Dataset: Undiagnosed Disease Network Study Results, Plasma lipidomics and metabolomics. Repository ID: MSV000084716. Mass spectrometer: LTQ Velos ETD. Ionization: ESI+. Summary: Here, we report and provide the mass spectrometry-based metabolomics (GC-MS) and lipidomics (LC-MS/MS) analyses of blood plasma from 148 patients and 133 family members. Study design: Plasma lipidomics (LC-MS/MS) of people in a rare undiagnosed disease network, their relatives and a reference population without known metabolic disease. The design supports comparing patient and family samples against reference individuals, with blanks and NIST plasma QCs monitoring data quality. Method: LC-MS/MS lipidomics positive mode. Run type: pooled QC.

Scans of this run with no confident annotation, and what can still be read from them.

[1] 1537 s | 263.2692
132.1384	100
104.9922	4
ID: Best ion formula, uncertain: C14H35N2O2+. Confidence 0.74.
Fragment ions: 132.1384: C7H18NO+

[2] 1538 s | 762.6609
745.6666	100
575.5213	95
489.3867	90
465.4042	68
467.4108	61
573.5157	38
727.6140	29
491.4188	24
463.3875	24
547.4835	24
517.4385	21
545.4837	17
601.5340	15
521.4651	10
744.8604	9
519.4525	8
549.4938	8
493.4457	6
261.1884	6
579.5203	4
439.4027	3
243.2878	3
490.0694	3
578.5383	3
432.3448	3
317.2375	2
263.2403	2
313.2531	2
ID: Best ion formula, uncertain: C47H88NO6+.

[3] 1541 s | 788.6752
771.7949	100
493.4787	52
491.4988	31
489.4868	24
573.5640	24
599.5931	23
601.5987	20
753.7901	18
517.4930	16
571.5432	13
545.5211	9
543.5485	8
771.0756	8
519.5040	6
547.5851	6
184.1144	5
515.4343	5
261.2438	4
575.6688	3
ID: Best ion formula, uncertain: C49H90NO6+.

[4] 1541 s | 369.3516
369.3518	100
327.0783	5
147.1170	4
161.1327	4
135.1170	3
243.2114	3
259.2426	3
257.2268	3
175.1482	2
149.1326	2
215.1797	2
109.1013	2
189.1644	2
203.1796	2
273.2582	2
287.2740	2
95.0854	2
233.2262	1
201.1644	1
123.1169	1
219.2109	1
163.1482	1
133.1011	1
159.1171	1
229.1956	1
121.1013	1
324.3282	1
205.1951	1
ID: [M+H-H2O]+ of C27H46O; best candidate, uncertain: Cholesterol, CC(C)CCCC(C)C1CCC2C3CC=C4CC(O)CCC4(C)C3CCC12C. Confidence 0.60.
Fragment ions: 95.0854: C7H11+; 109.1013: C8H13+; 121.1013: C9H13+; 123.1169: C9H15+; 133.1011: C10H13+; 135.1170: C10H15+; 147.1170: C11H15+; 149.1326: C11H17+; 159.1171: C12H15+; 161.1327: C12H17+; 163.1482: C12H19+; 175.1482: C13H19+; 189.1644: C14H21+; 201.1644: C15H21+; 203.1796: C15H23+; 205.1951: C15H25+; 215.1797: C16H23+; 219.2109: C16H27+; 229.1956: C17H25+; 233.2262: C17H29+; 243.2114: C18H27+; 257.2268: C19H29+; 259.2426: C19H31+; 273.2582: C20H33+ (C7H12 lost); 287.2740: C21H35+ (C6H10 lost); 369.3518: precursor
Possible structures for C27H46O [M+H-H2O]+ (probability): Cholesterol, CC(C)CCCC(C)C1CCC2C3CC=C4CC(O)CCC4(C)C3CCC12C, p=60%; other, p=40%

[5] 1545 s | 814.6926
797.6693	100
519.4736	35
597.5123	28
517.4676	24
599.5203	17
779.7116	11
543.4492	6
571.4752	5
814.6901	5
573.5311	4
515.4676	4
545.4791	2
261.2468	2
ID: Best ion formula, uncertain: C51H92NO6+. This scan alone may not settle the call. Confidence 0.72.
Fragment ions: 597.5123: C39H67NO3+•; 797.6693: C51H89O6+ (NH3 lost); 814.6901: precursor

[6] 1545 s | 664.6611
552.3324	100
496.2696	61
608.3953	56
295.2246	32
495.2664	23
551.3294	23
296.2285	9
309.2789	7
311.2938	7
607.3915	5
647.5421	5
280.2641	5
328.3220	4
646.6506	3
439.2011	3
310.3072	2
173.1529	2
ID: Best ion formula, uncertain: C43H86NO3+. Much of the strong signal is not assigned to this ion.

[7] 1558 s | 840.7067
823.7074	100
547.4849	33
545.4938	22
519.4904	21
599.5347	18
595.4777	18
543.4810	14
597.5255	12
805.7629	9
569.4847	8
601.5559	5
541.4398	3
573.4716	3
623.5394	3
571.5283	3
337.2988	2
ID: Best ion formula, uncertain: C53H94NO6+. This scan alone may not settle the call. Confidence 0.72.
Fragment ions: 519.4904: C38H63+; 545.4938: C36H65O3+; 597.5255: C40H69O3+; 601.5559: C40H73O3+; 823.7074: C53H93NO5+•

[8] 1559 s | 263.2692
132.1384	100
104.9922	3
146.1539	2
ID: Best ion formula, uncertain: C14H35N2O2+. Confidence 0.74.
Fragment ions: 132.1384: C7H18NO+

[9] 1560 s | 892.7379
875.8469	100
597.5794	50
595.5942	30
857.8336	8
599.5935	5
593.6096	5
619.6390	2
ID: Best ion formula, uncertain: C57H98NO6+. Much of the strong signal is not assigned to this ion.

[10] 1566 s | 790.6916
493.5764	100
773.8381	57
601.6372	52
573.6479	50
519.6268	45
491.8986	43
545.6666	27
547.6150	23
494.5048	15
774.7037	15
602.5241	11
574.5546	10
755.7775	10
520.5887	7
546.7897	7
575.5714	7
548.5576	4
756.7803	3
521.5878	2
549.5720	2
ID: Best ion formula, uncertain: C49H92NO6+.

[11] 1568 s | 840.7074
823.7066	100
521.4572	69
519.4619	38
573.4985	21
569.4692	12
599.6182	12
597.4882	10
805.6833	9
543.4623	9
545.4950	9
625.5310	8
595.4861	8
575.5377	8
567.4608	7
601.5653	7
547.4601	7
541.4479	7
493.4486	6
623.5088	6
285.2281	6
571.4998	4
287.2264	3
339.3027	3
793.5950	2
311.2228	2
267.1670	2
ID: Best ion formula, uncertain: C53H94NO6+. Confidence 0.84.
Fragment ions: 519.4619: C30H63O6+; 521.4572: C33H61O4+; 541.4479: C32H61O6+; 543.4623: C32H63O6+; 545.4950: C36H65O3+; 567.4608: C34H63O6+; 575.5377: C38H71O3+; 597.4882: C39H65O4+; 823.7066: C53H93NO5+•

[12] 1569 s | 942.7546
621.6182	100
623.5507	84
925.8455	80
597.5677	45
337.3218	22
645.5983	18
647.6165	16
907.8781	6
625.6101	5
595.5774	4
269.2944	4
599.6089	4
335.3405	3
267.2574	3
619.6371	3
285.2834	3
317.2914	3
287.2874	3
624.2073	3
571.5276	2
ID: Best ion formula, uncertain: C61H100NO6+. Confidence 0.80.
Fragment ions: 621.6182: C41H81O3+; 645.5983: C46H77O+

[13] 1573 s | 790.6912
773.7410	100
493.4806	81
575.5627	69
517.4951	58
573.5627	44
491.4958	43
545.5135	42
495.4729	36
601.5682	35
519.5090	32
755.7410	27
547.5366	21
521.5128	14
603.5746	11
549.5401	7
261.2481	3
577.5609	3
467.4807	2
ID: Best ion formula, uncertain: C49H92NO6+.

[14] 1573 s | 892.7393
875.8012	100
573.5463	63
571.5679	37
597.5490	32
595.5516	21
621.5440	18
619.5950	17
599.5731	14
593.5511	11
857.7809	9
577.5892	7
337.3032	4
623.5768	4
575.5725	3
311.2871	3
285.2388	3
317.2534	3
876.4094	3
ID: Best ion formula, uncertain: C57H98NO6+. Confidence 0.79.
Fragment ions: 571.5679: C36H75O4+; 573.5463: C35H73O5+; 593.5511: C38H73O4+; 597.5490: C40H71NO2+•; 621.5440: C39H73O5+

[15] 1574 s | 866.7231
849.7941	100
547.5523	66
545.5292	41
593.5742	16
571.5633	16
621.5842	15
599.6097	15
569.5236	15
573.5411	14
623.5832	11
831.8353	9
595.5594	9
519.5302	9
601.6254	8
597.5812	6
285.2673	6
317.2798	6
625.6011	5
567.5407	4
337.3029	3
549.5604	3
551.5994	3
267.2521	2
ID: Best ion formula, uncertain: C55H96NO6+.
